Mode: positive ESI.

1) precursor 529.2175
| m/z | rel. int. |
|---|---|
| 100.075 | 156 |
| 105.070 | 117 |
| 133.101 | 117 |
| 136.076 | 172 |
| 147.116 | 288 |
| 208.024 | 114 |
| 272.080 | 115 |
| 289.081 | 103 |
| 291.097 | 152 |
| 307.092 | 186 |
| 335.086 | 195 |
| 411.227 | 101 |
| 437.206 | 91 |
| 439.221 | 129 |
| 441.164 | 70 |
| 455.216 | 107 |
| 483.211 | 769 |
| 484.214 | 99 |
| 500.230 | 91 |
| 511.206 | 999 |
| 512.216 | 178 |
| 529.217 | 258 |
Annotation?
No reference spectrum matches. Formula candidates: C27H33N2O9+ (89% of fragment height). Assuming C27H33N2O9+: peaks explained: 511.206 C27H31N2O8+, 483.211 C26H31N2O7+, 455.216 C25H31N2O6+, 441.164 C23H25N2O7+, 439.221 C25H31N2O5+, 437.206 C25H29N2O5+, 411.227 C24H31N2O4+, 335.086 C15H15N2O7+, 307.092 C14H15N2O6+, 291.097 C14H15N2O5+, 289.081 C14H13N2O5+, 208.024 C9H6NO5+, 147.116 C11H15+, 136.076 C8H10NO+, 133.101 C10H13+, 105.070 C8H9+, 100.075 C5H10NO+. Precursor loses H2O to 511.206, CH2O2 to 483.211, C2H2O3 to 455.216. Elutes at 4.0 min.

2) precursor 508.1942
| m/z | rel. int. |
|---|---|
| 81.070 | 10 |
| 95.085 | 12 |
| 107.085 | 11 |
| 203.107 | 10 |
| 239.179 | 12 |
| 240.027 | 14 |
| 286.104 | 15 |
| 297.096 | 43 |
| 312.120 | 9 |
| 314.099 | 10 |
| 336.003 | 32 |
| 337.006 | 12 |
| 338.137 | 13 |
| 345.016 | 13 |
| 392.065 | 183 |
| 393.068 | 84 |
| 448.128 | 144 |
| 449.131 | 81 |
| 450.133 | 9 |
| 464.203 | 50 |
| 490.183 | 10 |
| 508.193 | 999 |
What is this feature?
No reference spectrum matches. No formula scored well. Fragments with one fitting formula: 107.085 C8H11+, 95.085 C7H11+, 81.070 C6H9+. Elutes at 5.0 min.

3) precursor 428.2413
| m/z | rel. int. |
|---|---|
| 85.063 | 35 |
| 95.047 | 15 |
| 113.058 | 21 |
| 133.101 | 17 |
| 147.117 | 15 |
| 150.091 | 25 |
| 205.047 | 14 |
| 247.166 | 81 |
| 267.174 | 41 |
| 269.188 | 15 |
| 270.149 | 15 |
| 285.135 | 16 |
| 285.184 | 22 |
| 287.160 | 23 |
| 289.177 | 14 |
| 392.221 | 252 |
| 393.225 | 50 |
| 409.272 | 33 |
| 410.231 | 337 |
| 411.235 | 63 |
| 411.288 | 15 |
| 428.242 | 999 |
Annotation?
Tentative composition C25H34NO5+. (p = 0.60). Elutes at 5.0 min.
Peak formulas, by exact mass: 133.101 = C10H13+; 147.117 = C11H15+; 150.091 = C9H12NO+; 267.174 = C19H23O+; 270.149 = C17H20NO2+; 285.184 = C19H25O2+; 392.221 = C25H30NO3+; 410.231 = C25H32NO4+; 428.242 = precursor

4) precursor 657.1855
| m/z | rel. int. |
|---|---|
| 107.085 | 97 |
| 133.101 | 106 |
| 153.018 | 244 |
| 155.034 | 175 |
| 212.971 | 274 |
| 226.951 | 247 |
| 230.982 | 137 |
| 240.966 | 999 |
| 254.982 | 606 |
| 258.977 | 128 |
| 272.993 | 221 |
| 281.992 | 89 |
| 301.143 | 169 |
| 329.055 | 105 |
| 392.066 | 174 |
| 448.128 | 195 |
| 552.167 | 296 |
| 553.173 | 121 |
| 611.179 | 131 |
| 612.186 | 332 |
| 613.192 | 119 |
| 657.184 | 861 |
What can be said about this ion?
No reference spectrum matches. No formula scored well. Precursor loses CH2O2 to 611.179. Fragments with one fitting formula: 155.034 C7H7O4+, 133.101 C10H13+, 107.085 C8H11+. Elutes at 5.0 min.

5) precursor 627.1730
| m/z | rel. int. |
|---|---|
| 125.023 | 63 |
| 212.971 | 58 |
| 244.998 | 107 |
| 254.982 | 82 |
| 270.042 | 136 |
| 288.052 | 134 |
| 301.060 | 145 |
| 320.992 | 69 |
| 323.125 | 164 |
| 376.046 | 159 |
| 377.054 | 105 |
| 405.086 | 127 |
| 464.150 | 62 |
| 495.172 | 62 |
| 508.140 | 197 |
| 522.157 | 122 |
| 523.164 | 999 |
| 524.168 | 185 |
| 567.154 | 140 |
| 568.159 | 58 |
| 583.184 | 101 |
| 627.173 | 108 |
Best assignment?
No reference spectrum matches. No formula scored well. Precursor loses CO2 to 583.184, C2H4O2 to 567.154. Fragments with one fitting formula: 125.023 C6H5O3+. Elutes at 5.1 min.

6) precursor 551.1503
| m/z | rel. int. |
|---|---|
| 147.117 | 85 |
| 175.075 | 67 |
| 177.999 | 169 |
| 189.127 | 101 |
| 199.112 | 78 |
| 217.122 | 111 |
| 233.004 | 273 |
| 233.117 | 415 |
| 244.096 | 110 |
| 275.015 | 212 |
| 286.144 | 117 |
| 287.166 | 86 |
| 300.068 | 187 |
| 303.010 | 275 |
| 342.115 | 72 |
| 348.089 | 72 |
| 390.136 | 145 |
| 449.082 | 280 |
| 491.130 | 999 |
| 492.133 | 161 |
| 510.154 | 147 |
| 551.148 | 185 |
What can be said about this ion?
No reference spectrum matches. Formula candidates: C25H31N2O8S2+ (91% of fragment height). Precursor loses C2H4O2 to 491.130. Fragments with one fitting formula: 147.117 C11H15+. Elutes at 5.3 min.

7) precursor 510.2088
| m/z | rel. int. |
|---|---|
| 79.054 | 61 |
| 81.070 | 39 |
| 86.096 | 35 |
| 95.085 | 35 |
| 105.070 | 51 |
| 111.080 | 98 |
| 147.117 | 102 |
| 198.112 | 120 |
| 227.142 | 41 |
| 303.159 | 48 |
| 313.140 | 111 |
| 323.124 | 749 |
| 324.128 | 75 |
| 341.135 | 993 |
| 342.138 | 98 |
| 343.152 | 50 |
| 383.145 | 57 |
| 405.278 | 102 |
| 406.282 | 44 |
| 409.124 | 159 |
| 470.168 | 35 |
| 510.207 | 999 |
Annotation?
Tentative composition C26H33NNaO8+. (p = 0.62). Elutes at 5.3 min.
Peak formulas, by exact mass: 79.054 = C6H7+; 105.070 = C8H9+; 111.080 = C7H11O+; 147.117 = C11H15+; 198.112 = C10H16NO3+; 227.142 = C16H19O+; 303.159 = C18H23O4+; 313.140 = C17H22NaO4+; 323.124 = C18H20NaO4+; 341.135 = C18H22NaO5+; 383.145 = C20H24NaO6+; 409.124 = C21H22NaO7+; 510.207 = precursor

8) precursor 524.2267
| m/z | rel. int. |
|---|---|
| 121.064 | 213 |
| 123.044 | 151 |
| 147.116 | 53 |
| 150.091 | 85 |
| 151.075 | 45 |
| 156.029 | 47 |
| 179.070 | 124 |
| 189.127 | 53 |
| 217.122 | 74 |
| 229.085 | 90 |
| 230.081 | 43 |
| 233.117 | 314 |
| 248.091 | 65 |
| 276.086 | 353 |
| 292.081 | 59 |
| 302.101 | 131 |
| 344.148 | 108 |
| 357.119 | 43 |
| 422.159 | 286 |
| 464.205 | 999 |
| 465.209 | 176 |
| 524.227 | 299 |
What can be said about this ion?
C29H34NO8+; most likely C29H33NO8 as [M+H]+. No structure assigned. (p = 0.85). Elutes at 5.3 min.
Peak formulas, by exact mass: 121.064 = C8H9O+; 123.044 = C7H7O2+; 147.116 = C11H15+; 150.091 = C9H12NO+; 151.075 = C9H11O2+; 156.029 = C6H6NO4+; 179.070 = C10H11O3+; 189.127 = C13H17O+; 217.122 = C14H17O2+; 229.085 = C14H13O3+; 230.081 = C13H12NO3+; 233.117 = C14H17O3+; 248.091 = C13H14NO4+; 276.086 = C14H14NO5+; 292.081 = C14H14NO6+; 302.101 = C16H16NO5+; 344.148 = C19H22NO5+; 422.159 = C24H24NO6+; 464.205 = C27H30NO6+; 524.227 = precursor

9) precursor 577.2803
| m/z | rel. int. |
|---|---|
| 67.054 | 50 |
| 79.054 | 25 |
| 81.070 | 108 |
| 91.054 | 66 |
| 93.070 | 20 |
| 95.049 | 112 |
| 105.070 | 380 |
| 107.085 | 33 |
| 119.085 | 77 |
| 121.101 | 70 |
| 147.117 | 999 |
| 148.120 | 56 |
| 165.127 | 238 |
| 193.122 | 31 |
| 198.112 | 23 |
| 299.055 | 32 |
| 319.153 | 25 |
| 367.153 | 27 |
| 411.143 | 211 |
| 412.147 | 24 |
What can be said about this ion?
Tentative composition C34H41O8+. (p = 0.51). Elutes at 5.6 min.
Peak formulas, by exact mass: 67.054 = C5H7+; 81.070 = C6H9+; 91.054 = C7H7+; 95.049 = C6H7O+; 105.070 = C8H9+; 119.085 = C9H11+; 121.101 = C9H13+; 147.117 = C11H15+; 165.127 = C11H17O+; 411.143 = C23H23O7+

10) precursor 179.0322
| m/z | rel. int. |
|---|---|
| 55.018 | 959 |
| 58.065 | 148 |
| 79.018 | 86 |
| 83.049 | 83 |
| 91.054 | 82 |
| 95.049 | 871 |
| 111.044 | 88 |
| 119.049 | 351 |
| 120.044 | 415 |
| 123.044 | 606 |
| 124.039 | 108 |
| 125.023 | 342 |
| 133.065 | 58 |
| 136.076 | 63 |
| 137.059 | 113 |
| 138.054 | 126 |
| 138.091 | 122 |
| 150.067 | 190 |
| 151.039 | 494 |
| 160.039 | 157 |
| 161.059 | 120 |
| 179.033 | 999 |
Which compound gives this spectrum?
C9H7O4+; most likely C9H6O4 as [M+H]+. No structure assigned. (p = 0.74). Elutes at 5.7 min.
Peak formulas, by exact mass: 55.018 = C3H3O+; 79.018 = C5H3O+; 91.054 = C7H7+; 95.049 = C6H7O+; 123.044 = C7H7O2+; 125.023 = C6H5O3+; 151.039 = C8H7O3+; 179.033 = precursor

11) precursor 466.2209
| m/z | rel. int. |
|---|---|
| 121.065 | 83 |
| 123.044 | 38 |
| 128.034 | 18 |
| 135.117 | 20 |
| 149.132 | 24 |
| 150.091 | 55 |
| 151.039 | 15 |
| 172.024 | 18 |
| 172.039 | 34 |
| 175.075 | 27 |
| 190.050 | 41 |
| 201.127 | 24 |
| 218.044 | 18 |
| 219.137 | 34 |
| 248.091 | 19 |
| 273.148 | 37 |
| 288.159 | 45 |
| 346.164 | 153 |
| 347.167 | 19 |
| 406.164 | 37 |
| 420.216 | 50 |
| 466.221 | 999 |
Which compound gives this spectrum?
C27H32NO6+; most likely C27H31NO6 as [M+H]+. No structure assigned. (p = 0.84). Elutes at 5.9 min.
Peak formulas, by exact mass: 121.065 = C8H9O+; 123.044 = C7H7O2+; 128.034 = C5H6NO3+; 135.117 = C10H15+; 149.132 = C11H17+; 150.091 = C9H12NO+; 151.039 = C8H7O3+; 172.024 = C6H6NO5+; 172.039 = C10H6NO2+; 175.075 = C11H11O2+; 190.050 = C10H8NO3+; 201.127 = C14H17O+; 218.044 = C11H8NO4+; 219.137 = C14H19O2+; 248.091 = C13H14NO4+; 273.148 = C17H21O3+; 288.159 = C17H22NO3+; 346.164 = C19H24NO5+; 406.164 = C24H24NO5+; 420.216 = C26H30NO4+; 466.221 = precursor

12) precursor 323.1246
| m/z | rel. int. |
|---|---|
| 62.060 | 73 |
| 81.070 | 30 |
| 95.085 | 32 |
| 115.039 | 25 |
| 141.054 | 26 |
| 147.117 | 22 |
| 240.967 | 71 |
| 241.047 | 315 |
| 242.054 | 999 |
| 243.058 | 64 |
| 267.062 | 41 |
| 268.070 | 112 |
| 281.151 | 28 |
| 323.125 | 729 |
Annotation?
C18H20NaO4+; most likely C18H20O4 as [M+Na]+. No structure assigned. (p = 0.88). Elutes at 6.1 min.
Peak formulas, by exact mass: 241.047 = C12H10NaO4+; 242.054 = C12H11NaO4+•; 267.062 = C14H12NaO4+; 268.070 = C14H13NaO4+•; 323.125 = precursor

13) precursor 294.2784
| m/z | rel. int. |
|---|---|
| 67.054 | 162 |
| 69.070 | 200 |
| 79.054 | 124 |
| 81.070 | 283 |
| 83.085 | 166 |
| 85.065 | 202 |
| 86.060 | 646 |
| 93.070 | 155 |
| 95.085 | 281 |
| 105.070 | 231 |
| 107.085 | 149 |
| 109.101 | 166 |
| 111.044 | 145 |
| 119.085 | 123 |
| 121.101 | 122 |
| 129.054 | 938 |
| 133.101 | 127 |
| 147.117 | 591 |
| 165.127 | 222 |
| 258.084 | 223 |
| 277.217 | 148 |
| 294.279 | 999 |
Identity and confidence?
The ion is C19H36NO+. A better scan would help confirm this. (p = 0.97). Elutes at 6.1 min.
Peak formulas, by exact mass: 67.054 = C5H7+; 69.070 = C5H9+; 79.054 = C6H7+; 81.070 = C6H9+; 83.085 = C6H11+; 85.065 = C5H9O+; 86.060 = C4H8NO+; 93.070 = C7H9+; 95.085 = C7H11+; 105.070 = C8H9+; 107.085 = C8H11+; 109.101 = C8H13+; 119.085 = C9H11+; 121.101 = C9H13+; 133.101 = C10H13+; 147.117 = C11H15+; 165.127 = C11H17O+; 294.279 = precursor

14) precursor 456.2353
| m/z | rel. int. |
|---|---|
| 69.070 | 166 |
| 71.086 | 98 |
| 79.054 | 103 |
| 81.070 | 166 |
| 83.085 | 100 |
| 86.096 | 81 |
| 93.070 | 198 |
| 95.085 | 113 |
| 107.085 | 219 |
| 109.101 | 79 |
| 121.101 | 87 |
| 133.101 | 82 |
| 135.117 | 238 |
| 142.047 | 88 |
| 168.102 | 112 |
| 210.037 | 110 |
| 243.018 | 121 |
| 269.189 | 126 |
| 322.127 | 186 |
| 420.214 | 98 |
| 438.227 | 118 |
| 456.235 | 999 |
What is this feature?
C26H34NO6+; most likely C26H33NO6 as [M+H]+. No structure assigned. (p = 0.78). Elutes at 6.1 min.
Peak formulas, by exact mass: 69.070 = C5H9+; 71.086 = C5H11+; 79.054 = C6H7+; 81.070 = C6H9+; 83.085 = C6H11+; 86.096 = C5H12N+; 93.070 = C7H9+; 95.085 = C7H11+; 107.085 = C8H11+; 109.101 = C8H13+; 121.101 = C9H13+; 133.101 = C10H13+; 135.117 = C10H15+; 168.102 = C9H14NO2+; 269.189 = C19H25O+; 322.127 = C16H20NO6+; 438.227 = C26H32NO5+; 456.235 = precursor
Chance of each structure for C26H33NO6 [M+H]+: Erythroskyrin, CC1CC2OC(C=CC=CC=CC=CC=CC(O)=C3C(=O)C(C(C)C)N(C)C3=O)C(O)C2O1 (29%); something else (71%)

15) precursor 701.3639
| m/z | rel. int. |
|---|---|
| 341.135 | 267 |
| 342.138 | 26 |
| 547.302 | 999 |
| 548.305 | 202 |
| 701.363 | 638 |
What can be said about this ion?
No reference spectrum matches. Formula candidates: C40H54NaO9+ (100% of fragment height); C35H58O12P+ (100% of fragment height). Elutes at 6.6 min.

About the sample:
Sample origin: Alternaria
Instrument: Q Exactive
Extract: ethyl acetate
Method: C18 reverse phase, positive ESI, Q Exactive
Material: fungal culture extract
Time: 3 weeks
Title: Chemical and Genetic Fungal Diversity
MassIVE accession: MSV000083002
